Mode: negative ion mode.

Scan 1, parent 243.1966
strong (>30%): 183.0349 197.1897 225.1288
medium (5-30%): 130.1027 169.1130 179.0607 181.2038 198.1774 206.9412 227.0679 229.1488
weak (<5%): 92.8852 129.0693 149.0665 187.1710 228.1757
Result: Ion formula probably C14H27O3-. Much of the strong signal is not assigned to this ion. Eluted at 88.5 min. Collision energy 35.

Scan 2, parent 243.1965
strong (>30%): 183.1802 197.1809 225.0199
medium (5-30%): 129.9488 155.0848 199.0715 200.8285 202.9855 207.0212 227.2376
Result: Ion formula probably C14H27O3-. Much of the strong signal is not assigned to this ion. Eluted at 88.6 min. Collision energy 35.

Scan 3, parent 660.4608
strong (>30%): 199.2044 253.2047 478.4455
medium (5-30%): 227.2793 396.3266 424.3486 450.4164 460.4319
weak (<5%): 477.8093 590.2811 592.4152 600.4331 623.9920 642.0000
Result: Ion formula probably C35H67NO8P-. A better scan would help confirm this. Confidence 0.73. Eluted at 88.6 min. Collision energy 35.
Peak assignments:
  478.4455: C34H56N- (loss of CH11O8P)
  396.3266: C20H47NO4P-

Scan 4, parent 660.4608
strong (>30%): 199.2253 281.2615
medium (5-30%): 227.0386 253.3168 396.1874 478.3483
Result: Ion formula probably C35H67NO8P-. A better scan would help confirm this. Much of the strong signal is not assigned to this ion. Eluted at 88.7 min. Collision energy 35.

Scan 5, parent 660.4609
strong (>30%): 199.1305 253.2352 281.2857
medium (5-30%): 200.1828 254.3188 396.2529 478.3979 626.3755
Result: Ion formula probably C35H67NO8P-. A better scan would help confirm this. Confidence 0.73. Eluted at 88.8 min. Collision energy 35.
Peak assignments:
  396.2529: C18H39NO6P-
  281.2857: C19H37O-

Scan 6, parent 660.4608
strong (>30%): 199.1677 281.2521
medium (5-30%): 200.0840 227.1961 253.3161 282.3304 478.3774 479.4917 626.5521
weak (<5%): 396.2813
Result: Ion formula probably C35H67NO8P-. Much of the strong signal is not assigned to this ion. Eluted at 88.8 min. Collision energy 35.

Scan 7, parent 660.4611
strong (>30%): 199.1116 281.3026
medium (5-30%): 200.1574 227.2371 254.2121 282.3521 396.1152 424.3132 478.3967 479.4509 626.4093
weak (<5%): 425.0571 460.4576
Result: Ion formula probably C35H67NO8P-. A better scan would help confirm this. Much of the strong signal is not assigned to this ion. Eluted at 88.9 min. Collision energy 35.

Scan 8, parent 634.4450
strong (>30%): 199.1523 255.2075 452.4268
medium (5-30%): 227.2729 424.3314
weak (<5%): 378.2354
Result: Ion formula probably C33H65NO8P-. A better scan would help confirm this. Much of the strong signal is not assigned to this ion. Eluted at 89.0 min. Collision energy 35.

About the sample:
Listed for the study as a whole: food metagenome, blank sample
Mass spectrometer: LTQ-FT (Thermo Fisher Scientific)
Sample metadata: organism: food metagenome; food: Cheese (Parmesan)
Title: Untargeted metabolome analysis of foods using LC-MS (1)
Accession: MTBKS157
